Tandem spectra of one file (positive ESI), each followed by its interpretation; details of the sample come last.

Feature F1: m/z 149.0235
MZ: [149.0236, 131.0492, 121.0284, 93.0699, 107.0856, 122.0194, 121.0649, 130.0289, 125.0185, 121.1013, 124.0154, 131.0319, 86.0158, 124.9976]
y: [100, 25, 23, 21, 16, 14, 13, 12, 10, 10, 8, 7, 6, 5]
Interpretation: Tentative composition C8H5O3+. A better scan would help confirm this. Elutes at 259 s.

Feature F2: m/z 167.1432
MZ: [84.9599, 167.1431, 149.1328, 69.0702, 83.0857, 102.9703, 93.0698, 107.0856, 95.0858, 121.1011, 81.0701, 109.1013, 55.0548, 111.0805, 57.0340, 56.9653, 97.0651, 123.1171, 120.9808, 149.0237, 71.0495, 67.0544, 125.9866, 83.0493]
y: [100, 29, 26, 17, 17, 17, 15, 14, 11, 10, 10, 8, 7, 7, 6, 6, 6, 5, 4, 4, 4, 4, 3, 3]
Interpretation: Ion formula C11H19O+; adduct and structure open. Elutes at 262 s.

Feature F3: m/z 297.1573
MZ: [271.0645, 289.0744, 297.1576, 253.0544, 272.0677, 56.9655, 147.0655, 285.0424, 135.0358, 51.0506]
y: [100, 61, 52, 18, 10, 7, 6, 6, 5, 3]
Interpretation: Likely magnesium adduct ion: MgC9H27N3O4S+. Confidence 0.55. Elutes at 263 s.

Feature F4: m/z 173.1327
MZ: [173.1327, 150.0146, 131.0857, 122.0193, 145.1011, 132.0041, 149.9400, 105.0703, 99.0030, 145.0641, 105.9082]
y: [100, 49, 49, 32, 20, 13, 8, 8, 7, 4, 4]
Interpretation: Ion formula C13H17+; adduct and structure open. Elutes at 237 s.

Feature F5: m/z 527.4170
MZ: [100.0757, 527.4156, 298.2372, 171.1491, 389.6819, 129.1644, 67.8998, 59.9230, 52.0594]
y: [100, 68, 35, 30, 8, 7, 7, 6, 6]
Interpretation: Tentative composition C28H55N4O5+. Another ion of the same compound would help confirm this. Confidence 0.60. Elutes at 244 s.
Peak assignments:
  527.4156 C28H55N4O5+ (precursor)
  298.2372 C17H32NO3+
  171.1491 C9H19N2O+
  129.1644 C9H21+
  100.0757 C5H10NO+

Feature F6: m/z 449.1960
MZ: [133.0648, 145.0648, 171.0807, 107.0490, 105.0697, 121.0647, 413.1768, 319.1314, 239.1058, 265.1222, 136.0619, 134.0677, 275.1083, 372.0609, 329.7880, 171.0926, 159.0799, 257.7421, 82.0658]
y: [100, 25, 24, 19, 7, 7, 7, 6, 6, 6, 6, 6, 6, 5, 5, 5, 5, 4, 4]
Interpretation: Likely formula C27H28O6 ([M+H]+, ion C27H29O6+). Confidence 0.89. Elutes at 248 s.
Peak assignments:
  265.1222 C18H17O2+
  171.0807 C12H11O+
  159.0799 C11H11O+
  145.0648 C10H9O+
  133.0648 C9H9O+
  121.0647 C8H9O+
  107.0490 C7H7O+
  105.0697 C8H9+

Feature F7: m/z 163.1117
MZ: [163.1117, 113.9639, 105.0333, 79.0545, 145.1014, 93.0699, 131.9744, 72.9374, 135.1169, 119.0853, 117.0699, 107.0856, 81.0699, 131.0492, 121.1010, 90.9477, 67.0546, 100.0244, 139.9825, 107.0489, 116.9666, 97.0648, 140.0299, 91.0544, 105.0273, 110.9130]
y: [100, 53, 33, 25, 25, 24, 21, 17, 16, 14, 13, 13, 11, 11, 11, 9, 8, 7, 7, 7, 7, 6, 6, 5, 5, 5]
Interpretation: Ion formula C11H15O+; adduct and structure open. Confidence 1.00. Elutes at 247 s.
Peak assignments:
  163.1117 C11H15O+ (precursor)
  145.1014 C11H13+ (H2O lost)
  135.1169 C10H15+ (CO lost)
  121.1010 C9H13+ (C2H2O lost)
  119.0853 C9H11+ (C2H4O lost)
  117.0699 C9H9+ (C2H6O lost)
  107.0856 C8H11+ (C3H4O lost)
  107.0489 C7H7O+ (C4H8 lost)
  105.0333 C7H5O+ (C4H10 lost)
  97.0648 C6H9O+ (C5H6 lost)
  93.0699 C7H9+ (C4H6O lost)
  91.0544 C7H7+ (C4H8O lost)
  81.0699 C6H9+ (C5H6O lost)
  79.0545 C6H7+ (C5H8O lost)
  67.0546 C5H7+ (C6H8O lost)

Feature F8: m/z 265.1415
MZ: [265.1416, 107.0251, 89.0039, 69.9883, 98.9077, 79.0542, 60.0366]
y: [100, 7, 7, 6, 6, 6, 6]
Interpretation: Tentative composition C13H22NaO4+. A better scan would help confirm this. Elutes at 250 s.

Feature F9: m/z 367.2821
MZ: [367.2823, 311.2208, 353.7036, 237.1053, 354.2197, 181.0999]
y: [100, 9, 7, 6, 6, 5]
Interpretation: Tentative composition C20H40NaO4+. Elutes at 256 s.

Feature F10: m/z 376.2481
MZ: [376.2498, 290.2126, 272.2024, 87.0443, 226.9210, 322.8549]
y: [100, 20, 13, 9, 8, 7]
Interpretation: Likely formula C22H33NO4 ([M+H]+, ion C22H34NO4+). Confidence 0.71. Elutes at 248 s.
Peak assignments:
  376.2498 C22H34NO4+ (precursor)
  290.2126 C18H28NO2+ (C4H6O2 lost)
  87.0443 C4H7O2+
Candidates, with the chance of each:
  O=C(O)CCCN1CCc2cccc(OCCCC3CCOCC3)c2CC1 as [M+H]+: 0.07
  CCCCCCOc1ccc2c(c1)C1(CCN(CCCC(=O)O)CC1)CO2 as [M+H]+: 0.04
  Canrenoic acid, CC12CCC(=O)C=C1C=CC1C2CCC2(C)C1CCC2(O)CCC(=O)O as [M+NH4]+: 0.03
  none of these: 0.86

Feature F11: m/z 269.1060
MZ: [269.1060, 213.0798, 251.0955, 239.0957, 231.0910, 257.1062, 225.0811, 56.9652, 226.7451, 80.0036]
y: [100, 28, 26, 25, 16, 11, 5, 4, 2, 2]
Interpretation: Likely metal adduct ion. Confidence 0.94. Elutes at 271 s.

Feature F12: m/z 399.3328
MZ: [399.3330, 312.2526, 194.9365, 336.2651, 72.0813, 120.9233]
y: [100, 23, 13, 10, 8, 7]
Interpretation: Likely formula C21H42N4O3 ([M+H]+, ion C21H43N4O3+). A better scan would help confirm this. Confidence 0.83. Elutes at 255 s.
Peak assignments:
  399.3330 C21H43N4O3+ (precursor)
  336.2651 C19H34N3O2+ (C2H9NO lost)
  72.0813 C4H10N+

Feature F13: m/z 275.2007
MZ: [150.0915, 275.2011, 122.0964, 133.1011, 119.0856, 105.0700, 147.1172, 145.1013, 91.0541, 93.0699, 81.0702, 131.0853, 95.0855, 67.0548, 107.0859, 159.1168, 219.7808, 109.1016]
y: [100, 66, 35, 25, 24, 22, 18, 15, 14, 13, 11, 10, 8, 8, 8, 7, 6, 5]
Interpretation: Ion formula C18H27O2+; adduct and structure open. Confidence 1.00. Elutes at 262 s.
Peak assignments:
  275.2011 C18H27O2+ (precursor)
  159.1168 C12H15+
  147.1172 C11H15+
  145.1013 C11H13+
  133.1011 C10H13+
  131.0853 C10H11+
  119.0856 C9H11+
  109.1016 C8H13+
  107.0859 C8H11+
  105.0700 C8H9+
  95.0855 C7H11+
  93.0699 C7H9+
  91.0541 C7H7+
  81.0702 C6H9+
  67.0548 C5H7+

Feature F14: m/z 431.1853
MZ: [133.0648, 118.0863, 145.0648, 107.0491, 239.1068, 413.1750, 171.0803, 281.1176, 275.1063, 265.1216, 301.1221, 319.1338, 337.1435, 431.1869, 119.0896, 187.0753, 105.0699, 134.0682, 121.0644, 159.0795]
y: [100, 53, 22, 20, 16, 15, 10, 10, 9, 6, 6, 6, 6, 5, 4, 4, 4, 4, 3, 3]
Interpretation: Ion formula C27H27O5+; adduct and structure open. A better scan would help confirm this. Confidence 0.92. Elutes at 247 s.
Peak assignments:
  431.1869 C27H27O5+ (precursor)
  413.1750 C27H25O4+ (H2O lost)
  337.1435 C21H21O4+ (C6H6O lost)
  319.1338 C21H19O3+
  301.1221 C21H17O2+
  281.1176 C18H17O3+
  275.1063 C19H15O2+
  265.1216 C18H17O2+
  239.1068 C16H15O2+
  171.0803 C12H11O+
  145.0648 C10H9O+
  133.0648 C9H9O+
  107.0491 C7H7O+

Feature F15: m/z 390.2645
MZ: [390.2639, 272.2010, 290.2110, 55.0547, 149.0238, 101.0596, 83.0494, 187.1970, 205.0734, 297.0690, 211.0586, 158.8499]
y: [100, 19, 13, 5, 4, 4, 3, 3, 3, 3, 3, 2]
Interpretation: Ion formula C23H36NO4+; adduct and structure open. A better scan would help confirm this. Confidence 0.95. Elutes at 251 s.
Peak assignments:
  390.2639 C23H36NO4+ (precursor)
  290.2110 C18H28NO2+
  272.2010 C18H26NO+
  205.0734 C11H11NO3+•
  149.0238 C8H5O3+
  101.0596 C5H9O2+
  83.0494 C5H7O+
  55.0547 C4H7+

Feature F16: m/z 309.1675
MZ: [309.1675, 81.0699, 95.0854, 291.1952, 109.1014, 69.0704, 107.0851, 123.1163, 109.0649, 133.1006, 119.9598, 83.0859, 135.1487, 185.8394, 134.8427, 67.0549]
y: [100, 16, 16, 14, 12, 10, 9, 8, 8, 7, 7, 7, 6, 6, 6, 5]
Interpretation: Tentative composition C15H26NaO5+. A better scan would help confirm this. Confidence 0.73. Elutes at 255 s.
Peak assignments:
  309.1675 C15H26NaO5+ (precursor)
  133.1006 C10H13+
  123.1163 C9H15+
  109.1014 C8H13+
  109.0649 C7H9O+
  107.0851 C8H11+
  95.0854 C7H11+
  83.0859 C6H11+
  81.0699 C6H9+
  69.0704 C5H9+
  67.0549 C5H7+

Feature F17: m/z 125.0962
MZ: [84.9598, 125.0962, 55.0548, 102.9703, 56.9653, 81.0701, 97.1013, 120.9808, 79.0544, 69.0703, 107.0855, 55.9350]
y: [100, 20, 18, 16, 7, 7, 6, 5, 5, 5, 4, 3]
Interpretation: Likely formula C8H12O ([M+H]+, ion C8H13O+). Much of the strong signal is not assigned to this ion. Elutes at 245 s.

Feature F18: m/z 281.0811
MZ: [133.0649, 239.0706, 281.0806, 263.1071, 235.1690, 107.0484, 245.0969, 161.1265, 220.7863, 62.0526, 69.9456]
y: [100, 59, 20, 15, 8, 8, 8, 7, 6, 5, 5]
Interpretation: Tentative composition C17H13O4+. A better scan would help confirm this. Confidence 0.73. Elutes at 251 s.
Peak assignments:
  281.0806 C17H13O4+ (precursor)
  239.0706 C15H11O3+ (C2H2O lost)
  133.0649 C9H9O+
  107.0484 C7H7O+

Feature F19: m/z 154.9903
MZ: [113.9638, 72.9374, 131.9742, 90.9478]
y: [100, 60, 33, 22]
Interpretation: Likely inorganic or metal-containing ion. Confidence 0.80. Elutes at 256 s.

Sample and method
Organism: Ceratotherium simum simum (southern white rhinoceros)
Mass spectrometer: Q Exactive
This injection: setting: zoo; method: C18 reverse phase, positive ESI, Q Exactive; sex: female; health: healthy; material: feces; latitude and longitude as deposited: 32.88 N, 117.23 W; extract: methanol-water (1:1)
Dataset: SD Zoo - Rhino fecal samples 2019
Repository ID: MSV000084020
